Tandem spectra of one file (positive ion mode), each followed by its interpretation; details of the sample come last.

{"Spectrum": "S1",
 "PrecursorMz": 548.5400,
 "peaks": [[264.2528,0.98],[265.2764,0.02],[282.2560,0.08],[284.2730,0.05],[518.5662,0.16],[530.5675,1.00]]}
Composition C36H70NO2+; not identified further. This scan alone may not settle the call. Much of the strong signal is not assigned to this ion. Retention 56.4 min.

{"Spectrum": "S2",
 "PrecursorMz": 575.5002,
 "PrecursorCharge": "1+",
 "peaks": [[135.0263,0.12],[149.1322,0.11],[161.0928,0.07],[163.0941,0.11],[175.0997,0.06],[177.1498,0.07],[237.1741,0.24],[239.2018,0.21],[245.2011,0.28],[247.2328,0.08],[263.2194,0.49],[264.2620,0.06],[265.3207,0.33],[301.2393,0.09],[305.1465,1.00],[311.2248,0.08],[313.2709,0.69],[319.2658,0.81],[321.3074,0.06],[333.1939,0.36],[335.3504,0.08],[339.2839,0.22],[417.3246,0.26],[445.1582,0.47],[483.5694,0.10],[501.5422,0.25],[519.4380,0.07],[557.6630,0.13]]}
Ion formula probably C37H67O4+. Much of the strong signal is not assigned to this ion. Retention 56.6 min.

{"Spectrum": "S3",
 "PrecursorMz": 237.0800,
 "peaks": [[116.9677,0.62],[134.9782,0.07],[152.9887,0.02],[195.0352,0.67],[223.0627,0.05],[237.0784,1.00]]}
Probably not a sample metabolite as such: calcium adduct ion, CaC8H21O3S+. Retention 56.8 min.

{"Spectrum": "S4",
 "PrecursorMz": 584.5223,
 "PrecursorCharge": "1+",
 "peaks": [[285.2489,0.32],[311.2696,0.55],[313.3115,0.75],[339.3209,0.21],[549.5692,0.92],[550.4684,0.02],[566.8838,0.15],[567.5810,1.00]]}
Ion formula probably C35H70NO5+. This scan alone may not settle the call. Much of the strong signal is not assigned to this ion. Retention 56.0 min.

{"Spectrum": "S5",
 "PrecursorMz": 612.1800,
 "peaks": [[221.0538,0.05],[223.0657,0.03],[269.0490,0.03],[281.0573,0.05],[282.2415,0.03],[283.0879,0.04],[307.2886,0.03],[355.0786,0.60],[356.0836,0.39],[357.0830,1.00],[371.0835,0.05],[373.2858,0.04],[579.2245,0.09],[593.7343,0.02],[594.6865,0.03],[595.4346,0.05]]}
Likely siloxane background ion. This scan alone may not settle the call. Retention 56.4 min.

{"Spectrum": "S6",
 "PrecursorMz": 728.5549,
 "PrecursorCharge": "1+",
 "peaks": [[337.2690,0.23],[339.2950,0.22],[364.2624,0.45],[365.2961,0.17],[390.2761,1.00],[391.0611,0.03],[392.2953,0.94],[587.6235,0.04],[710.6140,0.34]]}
Ion formula probably C41H79NO7P+. Retention 56.9 min.
Peak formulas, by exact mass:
  364.2624 C25H34NO+
  392.2953 C27H38NO+

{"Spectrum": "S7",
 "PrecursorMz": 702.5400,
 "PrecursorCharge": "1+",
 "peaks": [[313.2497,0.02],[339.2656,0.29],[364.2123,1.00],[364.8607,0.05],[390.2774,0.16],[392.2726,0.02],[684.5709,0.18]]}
Ion formula probably C39H77NO7P+. This scan alone may not settle the call. Retention 56.7 min.

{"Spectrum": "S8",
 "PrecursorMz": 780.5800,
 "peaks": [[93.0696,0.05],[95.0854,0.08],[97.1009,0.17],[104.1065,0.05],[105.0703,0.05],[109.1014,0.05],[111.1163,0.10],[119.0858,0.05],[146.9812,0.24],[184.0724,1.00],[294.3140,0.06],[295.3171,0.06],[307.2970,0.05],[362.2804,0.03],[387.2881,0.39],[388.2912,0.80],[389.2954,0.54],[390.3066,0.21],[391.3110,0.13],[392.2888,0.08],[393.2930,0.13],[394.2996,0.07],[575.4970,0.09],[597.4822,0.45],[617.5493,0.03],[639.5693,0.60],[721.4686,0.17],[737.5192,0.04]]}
By mass alone: 119.0858 C9H11+, 111.1163 C8H15+, 109.1014 C8H13+, 104.1065 C5H14NO+, 97.1009 C7H13+, 95.0854 C7H11+, 93.0696 C7H9+. No confident formula. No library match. Retention 56.6 min.

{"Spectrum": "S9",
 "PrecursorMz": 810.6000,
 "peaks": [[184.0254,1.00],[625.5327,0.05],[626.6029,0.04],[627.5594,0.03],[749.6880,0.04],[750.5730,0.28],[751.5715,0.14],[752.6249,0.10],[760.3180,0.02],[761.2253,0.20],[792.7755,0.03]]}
Ion formula probably C46H85NO8P+. This scan alone may not settle the call. Retention 56.8 min.

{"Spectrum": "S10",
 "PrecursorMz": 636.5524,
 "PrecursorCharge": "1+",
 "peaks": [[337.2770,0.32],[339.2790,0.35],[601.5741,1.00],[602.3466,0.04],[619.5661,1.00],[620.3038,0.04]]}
Likely inorganic or metal-containing ion. Retention 56.9 min.

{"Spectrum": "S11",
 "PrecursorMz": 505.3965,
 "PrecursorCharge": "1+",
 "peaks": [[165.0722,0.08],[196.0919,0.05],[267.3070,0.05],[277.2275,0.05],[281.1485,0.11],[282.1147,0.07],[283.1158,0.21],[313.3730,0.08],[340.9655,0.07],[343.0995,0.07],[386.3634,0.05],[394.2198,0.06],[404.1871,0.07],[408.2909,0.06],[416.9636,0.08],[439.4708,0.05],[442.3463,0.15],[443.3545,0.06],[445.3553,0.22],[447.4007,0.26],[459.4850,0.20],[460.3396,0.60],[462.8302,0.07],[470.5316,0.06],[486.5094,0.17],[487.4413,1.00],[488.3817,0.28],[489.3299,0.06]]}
Ion formula probably C30H53N2O4+. This scan alone may not settle the call. Retention 56.3 min.

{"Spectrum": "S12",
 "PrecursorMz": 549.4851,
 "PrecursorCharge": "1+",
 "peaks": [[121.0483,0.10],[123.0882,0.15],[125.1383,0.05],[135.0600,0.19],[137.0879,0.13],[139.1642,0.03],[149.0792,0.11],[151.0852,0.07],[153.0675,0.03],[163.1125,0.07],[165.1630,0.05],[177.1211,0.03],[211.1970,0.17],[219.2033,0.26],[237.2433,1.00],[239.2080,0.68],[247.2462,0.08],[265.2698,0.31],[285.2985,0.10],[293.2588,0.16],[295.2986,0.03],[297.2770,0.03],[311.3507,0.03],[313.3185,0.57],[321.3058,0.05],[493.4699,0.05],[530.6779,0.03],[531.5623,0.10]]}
Composition C35H65O4+; not identified further. This scan alone may not settle the call. Much of the strong signal is not assigned to this ion. Retention 56.1 min.

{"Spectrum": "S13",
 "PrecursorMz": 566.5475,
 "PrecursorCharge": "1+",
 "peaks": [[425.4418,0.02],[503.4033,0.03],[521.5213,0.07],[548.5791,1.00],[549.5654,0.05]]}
Composition C36H72NO3+; not identified further. This scan alone may not settle the call. Much of the strong signal is not assigned to this ion. Retention 56.4 min.

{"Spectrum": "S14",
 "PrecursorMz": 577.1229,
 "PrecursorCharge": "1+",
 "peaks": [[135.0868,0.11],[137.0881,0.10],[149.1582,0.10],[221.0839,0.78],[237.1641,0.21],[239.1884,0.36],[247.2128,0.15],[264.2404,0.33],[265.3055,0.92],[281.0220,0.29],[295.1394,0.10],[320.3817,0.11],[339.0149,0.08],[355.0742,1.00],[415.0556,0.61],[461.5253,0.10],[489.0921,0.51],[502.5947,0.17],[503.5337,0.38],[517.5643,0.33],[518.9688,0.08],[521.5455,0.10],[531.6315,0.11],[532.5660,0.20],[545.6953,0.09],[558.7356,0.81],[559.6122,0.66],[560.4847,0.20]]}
Likely siloxane background ion. This scan alone may not settle the call. Retention 56.2 min.

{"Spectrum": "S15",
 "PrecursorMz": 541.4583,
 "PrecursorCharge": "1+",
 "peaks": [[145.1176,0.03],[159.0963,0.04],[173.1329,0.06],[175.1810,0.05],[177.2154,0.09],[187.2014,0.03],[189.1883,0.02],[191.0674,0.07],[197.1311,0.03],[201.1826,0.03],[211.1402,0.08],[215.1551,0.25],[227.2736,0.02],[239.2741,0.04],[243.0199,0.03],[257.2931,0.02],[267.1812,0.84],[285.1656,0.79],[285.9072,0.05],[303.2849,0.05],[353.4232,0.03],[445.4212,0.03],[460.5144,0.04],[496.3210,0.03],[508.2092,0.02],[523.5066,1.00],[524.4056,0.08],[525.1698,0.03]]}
Composition C36H61O3+; not identified further. This scan alone may not settle the call. Much of the strong signal is not assigned to this ion. Retention 56.6 min.

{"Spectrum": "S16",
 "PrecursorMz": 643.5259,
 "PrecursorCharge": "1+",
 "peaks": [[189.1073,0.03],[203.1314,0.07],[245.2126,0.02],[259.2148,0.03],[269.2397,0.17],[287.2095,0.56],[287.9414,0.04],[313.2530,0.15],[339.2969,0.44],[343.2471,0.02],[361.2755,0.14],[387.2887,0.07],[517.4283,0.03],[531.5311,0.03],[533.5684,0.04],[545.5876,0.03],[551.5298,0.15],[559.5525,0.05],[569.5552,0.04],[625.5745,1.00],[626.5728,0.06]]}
Composition C41H71O5+; not identified further. This scan alone may not settle the call. Much of the strong signal is not assigned to this ion. Retention 56.7 min.

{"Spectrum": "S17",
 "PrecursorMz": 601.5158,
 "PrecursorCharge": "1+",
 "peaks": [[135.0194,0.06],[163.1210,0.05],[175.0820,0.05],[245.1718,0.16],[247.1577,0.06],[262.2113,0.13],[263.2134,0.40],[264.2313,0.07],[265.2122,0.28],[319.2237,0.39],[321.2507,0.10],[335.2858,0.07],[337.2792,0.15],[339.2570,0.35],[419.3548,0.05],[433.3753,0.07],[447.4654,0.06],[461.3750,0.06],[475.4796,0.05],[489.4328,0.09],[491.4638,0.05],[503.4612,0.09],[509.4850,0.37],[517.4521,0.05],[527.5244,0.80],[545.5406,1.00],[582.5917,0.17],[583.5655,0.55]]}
Ion formula probably C39H69O4+. Much of the strong signal is not assigned to this ion. Retention 57.0 min.

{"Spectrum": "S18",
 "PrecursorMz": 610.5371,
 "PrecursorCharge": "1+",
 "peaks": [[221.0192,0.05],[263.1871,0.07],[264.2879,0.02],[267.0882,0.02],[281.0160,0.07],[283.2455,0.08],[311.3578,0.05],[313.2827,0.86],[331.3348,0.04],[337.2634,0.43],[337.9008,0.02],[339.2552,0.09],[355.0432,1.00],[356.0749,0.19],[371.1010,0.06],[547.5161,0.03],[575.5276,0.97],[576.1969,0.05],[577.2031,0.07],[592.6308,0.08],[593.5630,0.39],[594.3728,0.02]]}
Composition C37H72NO5+; not identified further. This scan alone may not settle the call. Much of the strong signal is not assigned to this ion. Retention 57.0 min.

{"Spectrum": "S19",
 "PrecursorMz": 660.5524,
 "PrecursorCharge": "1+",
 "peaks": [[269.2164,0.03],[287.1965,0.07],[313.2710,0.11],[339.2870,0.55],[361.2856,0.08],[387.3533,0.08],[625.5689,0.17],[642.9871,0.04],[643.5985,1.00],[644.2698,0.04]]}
Ion formula probably C41H74NO5+. This scan alone may not settle the call. Much of the strong signal is not assigned to this ion. Retention 56.5 min.

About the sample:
Organism: Mus musculus
MS platform: LTQ Orbitrap Velos
Preparation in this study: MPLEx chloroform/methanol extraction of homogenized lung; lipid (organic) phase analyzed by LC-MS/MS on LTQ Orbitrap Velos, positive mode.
Sample: time: 4 days; material: lung; method: lipidomics LC-MS/MS positive mode, LTQ Orbitrap Velos
Dataset: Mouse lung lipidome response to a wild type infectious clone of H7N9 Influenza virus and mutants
Keywords: omics, lipidomics, H7N9
Repository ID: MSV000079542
